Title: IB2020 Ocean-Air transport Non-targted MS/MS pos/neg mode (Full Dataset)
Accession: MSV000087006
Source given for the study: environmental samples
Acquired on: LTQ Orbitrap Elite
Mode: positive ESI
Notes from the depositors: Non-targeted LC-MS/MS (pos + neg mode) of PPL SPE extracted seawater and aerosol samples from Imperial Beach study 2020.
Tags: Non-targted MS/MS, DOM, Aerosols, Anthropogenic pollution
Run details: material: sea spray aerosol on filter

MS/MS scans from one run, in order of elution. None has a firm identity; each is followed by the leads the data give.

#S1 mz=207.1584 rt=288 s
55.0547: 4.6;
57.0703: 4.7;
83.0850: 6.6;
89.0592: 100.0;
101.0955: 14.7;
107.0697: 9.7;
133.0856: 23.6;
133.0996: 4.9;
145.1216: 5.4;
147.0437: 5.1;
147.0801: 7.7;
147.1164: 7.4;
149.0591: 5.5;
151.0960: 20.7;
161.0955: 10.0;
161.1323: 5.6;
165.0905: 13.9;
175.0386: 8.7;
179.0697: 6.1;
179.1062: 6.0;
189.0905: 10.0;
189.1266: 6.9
Tentatively Triethylene glycol monobutyl ether, CCCCOCCOCCOCCO (C10H22O4, [M+H]+). Likely class: Organooxygen compounds. Confidence 0.64.
Assigned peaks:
55.0547 C4H7+
57.0703 C4H9+
83.0850 C6H11+
89.0592 C4H9O2+
101.0955 C6H13O+
107.0697 C4H11O3+
133.0856 C6H13O3+ (C4H10O lost)
145.1216 C8H17O2+ (C2H6O2 lost)
151.0960 C6H15O4+ (C4H8 lost)
Structure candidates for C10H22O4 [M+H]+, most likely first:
Triethylene glycol monobutyl ether, CCCCOCCOCCOCCO (0.64)
something else (0.36)

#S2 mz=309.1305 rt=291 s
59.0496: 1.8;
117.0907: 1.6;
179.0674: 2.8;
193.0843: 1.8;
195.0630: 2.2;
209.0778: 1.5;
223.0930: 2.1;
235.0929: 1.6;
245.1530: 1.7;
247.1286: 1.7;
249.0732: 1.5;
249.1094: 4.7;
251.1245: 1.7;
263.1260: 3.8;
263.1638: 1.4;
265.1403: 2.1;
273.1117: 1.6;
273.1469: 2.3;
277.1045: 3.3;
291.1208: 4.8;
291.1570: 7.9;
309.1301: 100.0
Best ion formula, uncertain: C14H22NaO6+. Confidence 0.63.
Assigned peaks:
59.0496 C3H7O+
117.0907 C6H13O2+
179.0674 C8H12NaO3+
193.0843 C11H13O3+
195.0630 C8H12NaO4+
209.0778 C9H14NaO4+
223.0930 C10H16NaO4+ (C4H6O2 lost)
235.0929 C11H16NaO4+ (C3H6O2 lost)
247.1286 C13H20NaO3+ (CH2O3 lost)
249.0732 C11H14NaO5+ (C3H8O lost)
249.1094 C12H18NaO4+ (C2H4O2 lost)
251.1245 C12H20NaO4+ (C2H2O2 lost)
265.1403 C13H22NaO4+ (CO2 lost)
277.1045 C13H18NaO5+ (CH4O lost)
309.1301 C14H22NaO6+ (precursor)

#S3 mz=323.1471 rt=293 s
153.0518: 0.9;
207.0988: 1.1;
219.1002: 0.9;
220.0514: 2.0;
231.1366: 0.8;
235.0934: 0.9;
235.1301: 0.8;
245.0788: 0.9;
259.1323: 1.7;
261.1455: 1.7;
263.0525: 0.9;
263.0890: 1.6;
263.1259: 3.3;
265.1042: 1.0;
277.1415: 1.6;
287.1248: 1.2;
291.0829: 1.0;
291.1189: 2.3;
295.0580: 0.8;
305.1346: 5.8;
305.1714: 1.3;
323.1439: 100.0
Precursor loses 2 H2O to 287.1248, CH2O2 to 277.1415, C2H4O2 to 263.1259, CH2O2 + H2O to 259.1323.

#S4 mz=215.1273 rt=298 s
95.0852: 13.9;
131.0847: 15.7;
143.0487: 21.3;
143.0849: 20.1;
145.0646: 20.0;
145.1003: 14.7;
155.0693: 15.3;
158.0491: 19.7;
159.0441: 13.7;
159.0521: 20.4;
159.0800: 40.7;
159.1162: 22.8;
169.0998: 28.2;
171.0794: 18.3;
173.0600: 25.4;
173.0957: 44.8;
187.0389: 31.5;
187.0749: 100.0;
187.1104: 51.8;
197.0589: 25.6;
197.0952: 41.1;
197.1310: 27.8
The ion is C11H19O4+. Another ion of the same compound would help confirm this.

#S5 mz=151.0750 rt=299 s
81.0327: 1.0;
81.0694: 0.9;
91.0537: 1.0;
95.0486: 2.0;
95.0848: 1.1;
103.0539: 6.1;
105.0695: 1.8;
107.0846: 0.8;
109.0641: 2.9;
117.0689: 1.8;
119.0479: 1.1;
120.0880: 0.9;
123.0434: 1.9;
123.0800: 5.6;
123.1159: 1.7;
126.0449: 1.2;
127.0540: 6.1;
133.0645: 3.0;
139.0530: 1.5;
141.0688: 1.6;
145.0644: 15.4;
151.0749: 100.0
The ion is C9H11O2+.

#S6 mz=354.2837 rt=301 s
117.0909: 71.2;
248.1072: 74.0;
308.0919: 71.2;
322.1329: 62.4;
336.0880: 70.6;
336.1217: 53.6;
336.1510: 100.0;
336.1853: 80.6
The ion is C17H40NO6+. This scan alone may not settle the call.

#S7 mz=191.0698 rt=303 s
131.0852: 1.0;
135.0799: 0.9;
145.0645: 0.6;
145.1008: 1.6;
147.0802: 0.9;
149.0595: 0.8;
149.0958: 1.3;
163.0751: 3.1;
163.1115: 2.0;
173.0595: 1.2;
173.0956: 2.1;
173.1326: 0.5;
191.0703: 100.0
Best ion formula, uncertain: C11H11O3+. Confidence 0.82.
Assigned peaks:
135.0799 C9H11O+ (C2O2 lost)
145.0645 C10H9O+ (CH2O2 lost)
147.0802 C10H11O+ (CO2 lost)
149.0595 C9H9O2+ (C2H2O lost)
163.0751 C10H11O2+ (CO lost)
173.0595 C11H9O2+ (H2O lost)
191.0703 C11H11O3+ (precursor)

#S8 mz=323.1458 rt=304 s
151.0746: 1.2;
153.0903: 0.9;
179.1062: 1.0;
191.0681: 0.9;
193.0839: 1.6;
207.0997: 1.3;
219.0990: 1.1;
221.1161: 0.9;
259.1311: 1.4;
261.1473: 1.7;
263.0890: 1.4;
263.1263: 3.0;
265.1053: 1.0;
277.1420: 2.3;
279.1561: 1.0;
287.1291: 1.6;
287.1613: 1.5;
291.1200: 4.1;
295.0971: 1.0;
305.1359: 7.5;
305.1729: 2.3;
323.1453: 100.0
Ion C15H24NaO6+, likely [M+Na]+ of C15H24O6; structure open. This scan alone may not settle the call. Confidence 0.88.
Assigned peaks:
151.0746 C9H11O2+
153.0903 C9H13O2+
179.1062 C11H15O2+
191.0681 C9H12NaO3+
219.0990 C11H16NaO3+
221.1161 C13H17O3+
263.0890 C12H16NaO5+ (C3H8O lost)
263.1263 C15H19O4+ (H5NaO2 lost)
279.1561 C14H24NaO4+ (CO2 lost)
291.1200 C14H20NaO5+ (CH4O lost)
305.1359 C15H22NaO5+ (H2O lost)
323.1453 C15H24NaO6+ (precursor)
